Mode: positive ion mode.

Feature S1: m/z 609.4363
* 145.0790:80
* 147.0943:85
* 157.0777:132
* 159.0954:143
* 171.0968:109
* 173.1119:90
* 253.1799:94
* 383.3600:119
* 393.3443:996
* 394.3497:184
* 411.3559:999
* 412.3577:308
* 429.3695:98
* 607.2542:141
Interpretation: Best ion formula, uncertain: C35H61O8+. Another ion of the same compound would help confirm this. Retention time: 6.2 min.

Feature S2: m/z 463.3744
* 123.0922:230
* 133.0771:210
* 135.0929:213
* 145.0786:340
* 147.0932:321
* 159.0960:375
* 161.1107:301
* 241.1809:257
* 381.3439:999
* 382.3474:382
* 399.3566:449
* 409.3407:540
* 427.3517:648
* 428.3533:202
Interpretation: Losses from the precursor: 2 H2O to 427.3517, 3 H2O to 409.3407, CH2O2 + H2O to 399.3566. No formula scored well. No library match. Retention time: 6.6 min.

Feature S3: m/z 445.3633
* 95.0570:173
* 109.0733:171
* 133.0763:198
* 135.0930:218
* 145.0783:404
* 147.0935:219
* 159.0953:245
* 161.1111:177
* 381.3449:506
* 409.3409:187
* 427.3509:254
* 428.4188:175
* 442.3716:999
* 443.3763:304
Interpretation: Losses from the precursor: H2O to 427.3509, 2 H2O to 409.3409. Small ions: 133.0763 C8H9N2+. No formula scored well. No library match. Retention time: 6.6 min.

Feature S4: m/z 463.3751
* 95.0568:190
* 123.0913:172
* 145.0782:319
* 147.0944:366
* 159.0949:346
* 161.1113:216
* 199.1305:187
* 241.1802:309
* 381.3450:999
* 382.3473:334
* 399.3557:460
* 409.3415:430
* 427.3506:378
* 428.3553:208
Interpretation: Losses from the precursor: 3 H2O to 409.3415. Small ions: 123.0913 C7H11N2+. No formula scored well. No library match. Retention time: 6.6 min.

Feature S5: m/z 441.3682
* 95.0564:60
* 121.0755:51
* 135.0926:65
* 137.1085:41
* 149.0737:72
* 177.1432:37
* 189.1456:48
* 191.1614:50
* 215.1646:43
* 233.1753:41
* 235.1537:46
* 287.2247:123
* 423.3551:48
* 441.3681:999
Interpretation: Small ions: 121.0755 C7H9N2+. No formula scored well. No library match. Retention time: 6.6 min.

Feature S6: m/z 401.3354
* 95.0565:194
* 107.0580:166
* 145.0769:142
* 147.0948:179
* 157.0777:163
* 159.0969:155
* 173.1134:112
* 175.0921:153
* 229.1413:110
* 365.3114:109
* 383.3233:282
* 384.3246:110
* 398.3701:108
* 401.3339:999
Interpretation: Losses from the precursor: H2O to 383.3233. No formula scored well. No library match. Retention time: 6.6 min.

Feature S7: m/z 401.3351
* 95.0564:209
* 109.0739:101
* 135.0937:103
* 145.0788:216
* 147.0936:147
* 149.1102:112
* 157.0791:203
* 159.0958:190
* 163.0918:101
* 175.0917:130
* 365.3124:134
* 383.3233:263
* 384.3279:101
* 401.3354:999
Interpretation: Losses from the precursor: H2O to 383.3233, 2 H2O to 365.3124. No formula scored well. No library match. Retention time: 6.7 min.

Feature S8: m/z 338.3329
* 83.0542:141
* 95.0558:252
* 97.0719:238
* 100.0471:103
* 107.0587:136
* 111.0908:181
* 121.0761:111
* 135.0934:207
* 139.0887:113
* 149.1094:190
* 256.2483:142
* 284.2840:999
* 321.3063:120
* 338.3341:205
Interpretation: Losses from the precursor: NH3 to 321.3063. Small ions: 121.0761 C7H9N2+. No formula scored well. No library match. Retention time: 6.9 min.

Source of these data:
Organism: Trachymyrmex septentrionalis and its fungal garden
Acquired on: impact HD
Study design: Extracts of Trachymyrmex septentrionalis fungus gardens were collected on sampling trips in New Jersey (2017) and North Carolina (2019) and profiled by LC-MS/MS. The design is observational, comparing sampling region and garden chamber, with blanks, QC and standards included.
Material: fungus garden
Extract: dichloromethane:methanol 2:1
Latitude and longitude as deposited: 39.78 N, 74.63 W
Study: Trachymyrmex septentrionalis fungus gardens - NJ2017-NC2019
Accession: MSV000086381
